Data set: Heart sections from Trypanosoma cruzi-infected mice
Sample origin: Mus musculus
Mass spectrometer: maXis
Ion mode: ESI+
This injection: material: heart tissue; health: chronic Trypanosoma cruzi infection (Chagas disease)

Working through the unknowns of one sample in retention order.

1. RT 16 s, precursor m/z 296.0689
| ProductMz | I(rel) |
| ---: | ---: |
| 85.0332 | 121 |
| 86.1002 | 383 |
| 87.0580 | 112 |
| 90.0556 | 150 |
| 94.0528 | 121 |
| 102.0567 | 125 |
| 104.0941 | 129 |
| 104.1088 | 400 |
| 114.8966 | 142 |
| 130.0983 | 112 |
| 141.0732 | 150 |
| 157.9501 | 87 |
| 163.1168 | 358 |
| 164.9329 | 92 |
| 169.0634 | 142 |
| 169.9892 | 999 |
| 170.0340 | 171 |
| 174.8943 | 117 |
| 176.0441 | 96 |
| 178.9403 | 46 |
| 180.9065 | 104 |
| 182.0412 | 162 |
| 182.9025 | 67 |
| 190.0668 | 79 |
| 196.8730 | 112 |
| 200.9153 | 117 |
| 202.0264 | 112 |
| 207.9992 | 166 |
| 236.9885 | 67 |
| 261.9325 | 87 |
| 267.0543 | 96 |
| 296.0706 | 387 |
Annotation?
Composition C8H20KNO6P+; not identified further. This scan alone may not settle the call.

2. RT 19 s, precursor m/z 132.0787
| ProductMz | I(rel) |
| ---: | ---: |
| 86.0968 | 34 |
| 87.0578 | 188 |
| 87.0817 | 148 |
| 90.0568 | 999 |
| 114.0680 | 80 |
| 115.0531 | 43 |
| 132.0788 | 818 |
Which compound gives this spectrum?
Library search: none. No confident formula. Neutral losses: CH3NO to 87.0578. Small ions: 87.0817 C5H11O+.

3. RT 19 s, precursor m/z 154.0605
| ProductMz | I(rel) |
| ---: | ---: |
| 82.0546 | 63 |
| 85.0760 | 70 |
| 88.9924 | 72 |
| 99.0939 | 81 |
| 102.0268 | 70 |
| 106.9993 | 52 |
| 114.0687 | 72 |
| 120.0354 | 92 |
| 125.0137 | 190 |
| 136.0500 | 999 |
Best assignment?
Likely formula C6H7N3O2 ([M+H]+, ion C6H8N3O2+). This scan alone may not settle the call. Estimated probability 0.81.
Peaks:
136.0500 = C6H6N3O+ (H2O lost)
Candidates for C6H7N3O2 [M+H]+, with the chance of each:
3-amino-5-methylpyridazine-4-carboxylic acid, Cc1cnnc(N)c1C(=O)O 0.06
2-Amino-4-methylpyrimidine-5-carboxylic acid, Cc1nc(N)ncc1C(=O)O 0.06
2-hydroxy-2,3-dihydro-1H-imidazo[1,2-c]pyrimidin-5-one, O=c1nccc2n1CC(O)N2 0.04
other 0.84
